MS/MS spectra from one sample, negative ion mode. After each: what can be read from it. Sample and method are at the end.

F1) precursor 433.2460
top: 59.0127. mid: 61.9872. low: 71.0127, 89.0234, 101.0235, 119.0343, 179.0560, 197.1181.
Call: Ranked ion formulas (unconfirmed): C22H33N4O5- 0.17. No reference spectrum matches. CE 27.5.

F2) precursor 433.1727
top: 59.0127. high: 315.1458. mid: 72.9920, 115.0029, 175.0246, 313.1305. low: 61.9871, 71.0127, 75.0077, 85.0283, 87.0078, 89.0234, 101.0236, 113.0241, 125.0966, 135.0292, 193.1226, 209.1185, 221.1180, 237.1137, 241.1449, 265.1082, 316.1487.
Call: Ranked ion formulas (unconfirmed): C20H25N4O7- 0.19. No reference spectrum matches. CE 27.5.

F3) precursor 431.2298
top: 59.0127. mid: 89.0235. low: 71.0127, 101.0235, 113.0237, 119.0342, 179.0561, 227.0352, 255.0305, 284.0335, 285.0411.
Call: Ranked ion formulas (unconfirmed): C22H31N4O5- 0.28. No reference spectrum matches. CE 27.5.

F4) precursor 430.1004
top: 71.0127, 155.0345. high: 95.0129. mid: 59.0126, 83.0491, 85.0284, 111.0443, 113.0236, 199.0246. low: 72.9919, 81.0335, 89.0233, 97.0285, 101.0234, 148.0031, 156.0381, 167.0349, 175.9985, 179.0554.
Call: No formula scored well. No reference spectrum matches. CE 27.5.

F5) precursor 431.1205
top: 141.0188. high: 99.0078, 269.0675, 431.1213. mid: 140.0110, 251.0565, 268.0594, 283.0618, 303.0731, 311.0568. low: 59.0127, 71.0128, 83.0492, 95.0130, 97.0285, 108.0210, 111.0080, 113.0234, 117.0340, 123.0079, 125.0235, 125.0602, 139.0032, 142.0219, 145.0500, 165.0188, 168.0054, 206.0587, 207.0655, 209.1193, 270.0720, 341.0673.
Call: Precursor loses C6H10O5 to 269.0675, C6H12O6 to 251.0565. Peaks explained: 311.0568 C17H11O6-, 303.0731 C12H15O9-, 269.0675 C12H13O7-, 141.0188 C6H5O4-. Best ion formula, uncertain: C18H23O12-. CE 27.5.

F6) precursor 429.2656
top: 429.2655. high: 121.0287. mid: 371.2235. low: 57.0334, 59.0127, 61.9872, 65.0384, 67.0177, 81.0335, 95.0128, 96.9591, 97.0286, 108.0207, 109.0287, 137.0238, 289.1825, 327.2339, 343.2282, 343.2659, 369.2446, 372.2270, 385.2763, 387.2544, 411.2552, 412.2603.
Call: Precursor loses H2O to 411.2552, CO2 to 385.2763, C2H4O2 to 369.2446. Assigned ions: 371.2235 C23H31O4-, 327.2339 C22H31O2-. Best ion formula, uncertain: C26H37O5-. CE 27.5.

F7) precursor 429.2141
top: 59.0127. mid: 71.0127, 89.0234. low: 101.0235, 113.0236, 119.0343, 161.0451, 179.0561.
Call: Ranked ion formulas (unconfirmed): C22H29N4O5- 0.29. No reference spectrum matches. CE 27.5.

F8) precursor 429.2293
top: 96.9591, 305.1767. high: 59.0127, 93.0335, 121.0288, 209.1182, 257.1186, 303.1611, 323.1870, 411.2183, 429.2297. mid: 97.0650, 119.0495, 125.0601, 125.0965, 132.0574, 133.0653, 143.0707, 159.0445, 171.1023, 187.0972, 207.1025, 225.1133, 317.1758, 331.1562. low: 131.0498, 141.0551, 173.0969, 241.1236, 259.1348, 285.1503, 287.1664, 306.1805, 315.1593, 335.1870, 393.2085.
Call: Precursor loses H2O to 411.2183. Low-mass fragments fit 132.0574 C7H6N3-. No formula scored well. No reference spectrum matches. CE 27.5.

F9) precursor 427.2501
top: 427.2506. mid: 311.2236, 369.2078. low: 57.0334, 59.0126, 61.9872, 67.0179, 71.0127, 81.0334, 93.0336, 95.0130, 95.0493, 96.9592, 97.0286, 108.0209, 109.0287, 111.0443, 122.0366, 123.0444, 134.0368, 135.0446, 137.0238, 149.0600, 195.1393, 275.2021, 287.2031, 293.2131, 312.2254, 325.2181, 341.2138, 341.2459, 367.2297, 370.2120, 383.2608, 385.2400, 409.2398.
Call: Precursor loses H2O to 409.2398, CO2 to 383.2608, C2H4O2 to 367.2297. Best ion formula, uncertain: C26H35O5-. CE 27.5.

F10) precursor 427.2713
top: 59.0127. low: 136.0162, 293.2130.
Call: Ranked ion formulas (unconfirmed): C24H35N4O3- 0.29. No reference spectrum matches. CE 27.5.

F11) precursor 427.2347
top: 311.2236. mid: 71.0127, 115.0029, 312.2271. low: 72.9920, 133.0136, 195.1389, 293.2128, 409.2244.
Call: Ranked ion formulas (unconfirmed): C23H31N4O4- 0.23. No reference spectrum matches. CE 27.5.

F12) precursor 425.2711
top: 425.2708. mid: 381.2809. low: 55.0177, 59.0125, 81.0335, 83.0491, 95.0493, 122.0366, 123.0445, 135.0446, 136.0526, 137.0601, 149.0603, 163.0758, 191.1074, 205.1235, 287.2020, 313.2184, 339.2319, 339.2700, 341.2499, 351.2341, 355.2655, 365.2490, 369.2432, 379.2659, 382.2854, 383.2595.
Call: Precursor loses CO2 to 381.2809. Best ion formula, uncertain: C27H37O4-. CE 27.5.

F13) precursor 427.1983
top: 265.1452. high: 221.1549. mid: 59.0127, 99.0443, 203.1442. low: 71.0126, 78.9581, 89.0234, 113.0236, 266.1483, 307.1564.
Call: Precursor loses C6H10O5 to 265.1452. Ranked ion formulas (unconfirmed): C22H27N4O5- 0.08. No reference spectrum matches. CE 27.5.

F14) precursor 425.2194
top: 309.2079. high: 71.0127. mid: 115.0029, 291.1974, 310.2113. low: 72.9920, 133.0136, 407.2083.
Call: Peaks explained: 309.2079 C18H29O4-, 291.1974 C18H27O3-, 133.0136 C4H5O5-. Ion C22H33O8-, likely [M-H]- of C22H34O8; structure open. CE 27.5.

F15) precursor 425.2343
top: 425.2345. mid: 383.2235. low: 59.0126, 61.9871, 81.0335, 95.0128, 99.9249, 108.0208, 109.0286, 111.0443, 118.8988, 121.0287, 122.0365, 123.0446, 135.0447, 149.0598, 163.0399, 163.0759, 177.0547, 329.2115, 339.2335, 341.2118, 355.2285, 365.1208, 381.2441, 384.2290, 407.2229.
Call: Precursor loses C2H2O to 383.2235, CO2 to 381.2441, C3H2O3 to 339.2335. Fragment formulas: 383.2235 C24H31O4-, 339.2335 C23H31O2-, 135.0447 C8H7O2-, 123.0446 C7H7O2-. Ion C26H33O5-, likely [M-H]- of C26H34O5; structure open. CE 27.5.

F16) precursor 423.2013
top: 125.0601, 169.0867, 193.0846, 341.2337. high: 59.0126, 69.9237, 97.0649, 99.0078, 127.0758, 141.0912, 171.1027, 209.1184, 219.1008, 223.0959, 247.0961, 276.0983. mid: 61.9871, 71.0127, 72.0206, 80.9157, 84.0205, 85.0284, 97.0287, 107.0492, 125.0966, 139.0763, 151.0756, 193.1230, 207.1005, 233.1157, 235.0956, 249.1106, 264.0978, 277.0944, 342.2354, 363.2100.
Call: Low-mass fragments fit 171.1027 C9H15O3-. No formula scored well. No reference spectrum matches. CE 27.5.

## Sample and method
Study organism: Macadamia ternifolia
Acquired on: Q Exactive
Data set: Reference metabolome of Macadamia ternifolia, several tissues, redundant spectra removed
